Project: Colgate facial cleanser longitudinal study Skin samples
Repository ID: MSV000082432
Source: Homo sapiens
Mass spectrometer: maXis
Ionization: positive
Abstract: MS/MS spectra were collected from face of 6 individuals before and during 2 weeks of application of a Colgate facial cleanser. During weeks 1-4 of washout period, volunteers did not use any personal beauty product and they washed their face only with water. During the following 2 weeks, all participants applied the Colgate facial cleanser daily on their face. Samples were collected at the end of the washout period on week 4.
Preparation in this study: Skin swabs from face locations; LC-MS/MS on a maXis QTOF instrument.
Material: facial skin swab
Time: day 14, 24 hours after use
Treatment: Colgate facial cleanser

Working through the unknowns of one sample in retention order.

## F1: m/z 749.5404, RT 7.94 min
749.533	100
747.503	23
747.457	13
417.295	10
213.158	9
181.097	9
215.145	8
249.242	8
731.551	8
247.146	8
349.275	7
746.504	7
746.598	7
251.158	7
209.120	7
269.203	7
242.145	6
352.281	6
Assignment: Tentative composition C38H78NaO12+. Another ion of the same compound would help confirm this.

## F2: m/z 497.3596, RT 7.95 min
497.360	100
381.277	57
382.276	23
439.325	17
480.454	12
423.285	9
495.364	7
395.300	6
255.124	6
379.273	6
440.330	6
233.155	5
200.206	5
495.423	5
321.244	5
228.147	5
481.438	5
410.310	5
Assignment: Tentative composition C30H50NaO4+.

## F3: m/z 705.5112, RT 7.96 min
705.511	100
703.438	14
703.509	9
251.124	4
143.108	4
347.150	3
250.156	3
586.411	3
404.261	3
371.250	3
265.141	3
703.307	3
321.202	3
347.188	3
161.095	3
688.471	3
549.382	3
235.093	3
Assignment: Tentative composition C36H74NaO11+. Another ion of the same compound would help confirm this.

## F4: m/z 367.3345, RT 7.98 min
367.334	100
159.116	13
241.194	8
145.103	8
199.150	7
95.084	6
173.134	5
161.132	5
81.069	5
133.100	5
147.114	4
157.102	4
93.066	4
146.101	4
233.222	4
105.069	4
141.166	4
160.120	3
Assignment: Composition C27H43+; not identified further.

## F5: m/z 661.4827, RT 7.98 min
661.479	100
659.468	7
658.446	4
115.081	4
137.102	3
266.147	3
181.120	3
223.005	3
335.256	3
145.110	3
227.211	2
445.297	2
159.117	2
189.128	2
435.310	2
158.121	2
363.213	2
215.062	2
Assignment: Low-mass fragments fit 159.117 C12H15+. Formula: undetermined. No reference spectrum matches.

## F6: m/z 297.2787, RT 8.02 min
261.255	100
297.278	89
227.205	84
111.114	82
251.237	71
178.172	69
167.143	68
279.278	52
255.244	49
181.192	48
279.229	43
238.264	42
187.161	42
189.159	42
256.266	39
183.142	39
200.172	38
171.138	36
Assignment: Tentative composition C19H37O2+. Much of the strong signal is not assigned to this ion.

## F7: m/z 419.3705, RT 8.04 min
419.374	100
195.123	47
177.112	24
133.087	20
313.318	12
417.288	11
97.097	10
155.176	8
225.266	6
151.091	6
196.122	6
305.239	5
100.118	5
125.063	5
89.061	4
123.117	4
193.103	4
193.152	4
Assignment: C24H51O5+; most likely C24H50O5 as [M+H]+. No structure assigned. Class: Organooxygen compounds. Estimated probability 0.75.
Peak formulas, by exact mass: 123.117 C9H15+; 195.123 C8H19O5+; 419.374 C24H51O5+ precursor
Possible structures for C24H50O5 [M+H]+ (probability): 2-[2-[2-(2-hexadecoxyethoxy)ethoxy]ethoxy]ethanol, CCCCCCCCCCCCCCCCOCCOCCOCCOCCO 0.38; 1-[2-[2-[2-(2-hexoxyethoxy)ethoxy]ethoxy]ethoxy]decane, CCCCCCCCCCOCCOCCOCCOCCOCCCCCC 0.04; 2-[2-[2-(2-hexadecan-5-yloxyethoxy)ethoxy]ethoxy]ethanol, CCCCCCCCCCCC(CCCC)OCCOCCOCCOCCO 0.03; other 0.55

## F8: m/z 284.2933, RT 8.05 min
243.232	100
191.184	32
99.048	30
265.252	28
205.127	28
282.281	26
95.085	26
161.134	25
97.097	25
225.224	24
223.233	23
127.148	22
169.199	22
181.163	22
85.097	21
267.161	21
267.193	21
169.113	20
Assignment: Tentative composition C18H38NO+. Much of the strong signal is not assigned to this ion.

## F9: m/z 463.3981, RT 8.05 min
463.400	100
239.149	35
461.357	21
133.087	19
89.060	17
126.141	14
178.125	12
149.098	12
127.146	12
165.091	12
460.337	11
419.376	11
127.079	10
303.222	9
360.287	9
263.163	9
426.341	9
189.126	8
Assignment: Tentative composition C26H55O6+.

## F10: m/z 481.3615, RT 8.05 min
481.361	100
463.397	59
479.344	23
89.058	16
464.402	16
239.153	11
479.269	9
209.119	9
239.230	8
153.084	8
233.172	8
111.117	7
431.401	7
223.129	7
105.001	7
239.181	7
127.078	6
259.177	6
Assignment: Low-mass fragments fit 111.117 C8H15+, 89.058 C4H9O2+. Commonly read as 89.058 (polyethylene glycol unit), though other structures fit. Formula: undetermined. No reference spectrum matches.

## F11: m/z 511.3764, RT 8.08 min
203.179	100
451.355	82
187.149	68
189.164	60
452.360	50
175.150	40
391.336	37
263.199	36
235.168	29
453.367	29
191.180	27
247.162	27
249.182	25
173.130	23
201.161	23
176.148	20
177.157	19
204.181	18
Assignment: Composition C33H51O4+; not identified further. This scan alone may not settle the call. Estimated probability 0.95.
Peak formulas, by exact mass: 187.149 C14H19+; 189.164 C14H21+; 191.180 C14H23+; 203.179 C15H23+; 235.168 C15H23O2+; 263.199 C17H27O2+; 391.336 C29H43+ (loss of C4H8O4); 451.355 C31H47O2+ (loss of C2H4O2)

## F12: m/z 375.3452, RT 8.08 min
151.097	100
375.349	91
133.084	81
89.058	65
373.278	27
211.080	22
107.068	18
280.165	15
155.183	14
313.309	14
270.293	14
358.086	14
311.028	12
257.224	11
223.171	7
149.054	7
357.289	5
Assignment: Tentatively 2-[2-(2-hexadecoxyethoxy)ethoxy]ethanol, CCCCCCCCCCCCCCCCOCCOCCOCCO or a related isomer (C22H46O4, [M+H]+).

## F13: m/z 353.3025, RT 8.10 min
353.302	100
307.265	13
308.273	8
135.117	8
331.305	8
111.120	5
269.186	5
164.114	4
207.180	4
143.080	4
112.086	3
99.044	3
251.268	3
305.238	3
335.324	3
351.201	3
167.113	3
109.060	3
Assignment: Tentative composition C22H41O3+. This scan alone may not settle the call.

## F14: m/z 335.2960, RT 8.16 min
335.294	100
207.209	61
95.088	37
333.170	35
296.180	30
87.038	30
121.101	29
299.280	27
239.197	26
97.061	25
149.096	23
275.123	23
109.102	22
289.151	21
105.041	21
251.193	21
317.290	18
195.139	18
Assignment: Composition C22H39O2+; not identified further. This scan alone may not settle the call. Much of the strong signal is not assigned to this ion.

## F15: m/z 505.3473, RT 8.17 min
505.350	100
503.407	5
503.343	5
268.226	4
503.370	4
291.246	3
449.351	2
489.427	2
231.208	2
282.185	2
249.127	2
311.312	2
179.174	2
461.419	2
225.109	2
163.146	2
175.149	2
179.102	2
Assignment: Tentative composition C30H49O6+. This scan alone may not settle the call.

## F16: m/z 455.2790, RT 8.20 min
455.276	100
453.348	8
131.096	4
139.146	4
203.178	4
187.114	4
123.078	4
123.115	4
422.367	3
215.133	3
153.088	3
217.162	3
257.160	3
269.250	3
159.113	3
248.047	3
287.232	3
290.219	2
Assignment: Tentative composition C26H40NaO5+. Another ion of the same compound would help confirm this.

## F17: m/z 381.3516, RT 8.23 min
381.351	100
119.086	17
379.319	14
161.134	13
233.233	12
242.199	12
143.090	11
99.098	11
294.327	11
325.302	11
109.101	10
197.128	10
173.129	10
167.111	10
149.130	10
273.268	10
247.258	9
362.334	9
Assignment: Tentative composition C28H45+. This scan alone may not settle the call.

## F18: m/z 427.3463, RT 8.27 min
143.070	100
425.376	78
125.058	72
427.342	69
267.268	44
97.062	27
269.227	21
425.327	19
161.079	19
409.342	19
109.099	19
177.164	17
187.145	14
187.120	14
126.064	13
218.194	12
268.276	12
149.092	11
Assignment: Formula: undetermined. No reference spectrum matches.

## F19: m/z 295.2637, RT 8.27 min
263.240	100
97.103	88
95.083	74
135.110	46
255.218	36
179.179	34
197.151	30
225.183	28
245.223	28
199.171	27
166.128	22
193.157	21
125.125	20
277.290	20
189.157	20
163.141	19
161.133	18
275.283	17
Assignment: Composition C19H35O2+; not identified further. This scan alone may not settle the call. Much of the strong signal is not assigned to this ion.

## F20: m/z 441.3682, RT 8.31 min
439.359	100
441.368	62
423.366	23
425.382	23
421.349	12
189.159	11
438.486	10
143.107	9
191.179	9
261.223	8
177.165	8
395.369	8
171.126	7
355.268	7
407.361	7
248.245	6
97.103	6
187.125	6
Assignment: Formula candidates: C30H49O2+ (score 0.15, explains 45%). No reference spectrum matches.

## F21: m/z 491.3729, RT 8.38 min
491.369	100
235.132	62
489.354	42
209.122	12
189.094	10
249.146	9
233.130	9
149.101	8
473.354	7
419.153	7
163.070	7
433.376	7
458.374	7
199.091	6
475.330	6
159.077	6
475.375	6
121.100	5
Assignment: Tentative composition C30H51O5+.

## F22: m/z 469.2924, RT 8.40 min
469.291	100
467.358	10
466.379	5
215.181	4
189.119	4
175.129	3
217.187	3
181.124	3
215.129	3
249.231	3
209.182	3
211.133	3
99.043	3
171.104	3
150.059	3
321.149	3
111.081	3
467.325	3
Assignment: Tentative composition C27H42NaO5+. Another ion of the same compound would help confirm this.

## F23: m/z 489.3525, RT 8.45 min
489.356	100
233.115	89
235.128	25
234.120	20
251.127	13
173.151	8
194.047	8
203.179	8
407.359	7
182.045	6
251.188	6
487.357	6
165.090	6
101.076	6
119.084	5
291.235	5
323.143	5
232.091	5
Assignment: Tentative composition C30H49O5+. This scan alone may not settle the call. Estimated probability 0.81.
Peak formulas, by exact mass: 165.090 C10H13O2+; 203.179 C15H23+; 233.115 C14H17O3+; 251.127 C14H19O4+; 489.356 C30H49O5+ precursor

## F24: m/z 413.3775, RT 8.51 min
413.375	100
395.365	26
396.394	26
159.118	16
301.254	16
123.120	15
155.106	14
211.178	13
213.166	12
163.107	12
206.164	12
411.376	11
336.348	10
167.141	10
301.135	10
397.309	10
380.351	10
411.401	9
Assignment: Tentative composition C29H49O+.

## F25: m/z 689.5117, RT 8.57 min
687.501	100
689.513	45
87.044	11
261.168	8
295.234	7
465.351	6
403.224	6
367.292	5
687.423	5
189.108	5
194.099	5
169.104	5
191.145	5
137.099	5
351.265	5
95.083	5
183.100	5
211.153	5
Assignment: Tentative composition C36H74NaO10+. Another ion of the same compound would help confirm this.
